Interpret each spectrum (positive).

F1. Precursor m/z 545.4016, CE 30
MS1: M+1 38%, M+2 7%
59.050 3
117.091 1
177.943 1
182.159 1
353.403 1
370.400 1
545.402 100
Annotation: C28H58NaO8+; most likely C28H58O8 as [M+Na]+. No structure assigned. Class: Organooxygen compounds. Another ion of the same compound would help confirm this. Confidence 0.88. RT 15.0 min.
Peak assignments: 59.050 C3H7O+; 117.091 C6H13O2+; 545.402 precursor

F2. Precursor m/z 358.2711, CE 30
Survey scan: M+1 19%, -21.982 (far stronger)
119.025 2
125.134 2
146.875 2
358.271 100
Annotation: Ion formula probably C21H37NNaO2+. Another ion of the same compound would help confirm this. RT 15.0 min.

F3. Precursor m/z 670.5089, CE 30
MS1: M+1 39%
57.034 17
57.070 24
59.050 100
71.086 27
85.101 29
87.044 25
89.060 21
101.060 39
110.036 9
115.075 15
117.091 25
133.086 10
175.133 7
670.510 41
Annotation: C34H72NO11+; most likely C34H68O11 as [M+NH4]+. No structure assigned. Confidence 0.88. RT 15.0 min.
Peak assignments: 57.034 C3H5O+; 57.070 C4H9+; 59.050 C3H7O+; 71.086 C5H11+; 85.101 C6H13+; 87.044 C4H7O2+; 89.060 C4H9O2+; 101.060 C5H9O2+; 115.075 C6H11O2+; 117.091 C6H13O2+; 133.086 C6H13O3+; 175.133 C9H19O3+; 670.510 precursor

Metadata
Mass spectrometer: Thermo Scientific Q Exactive Plus
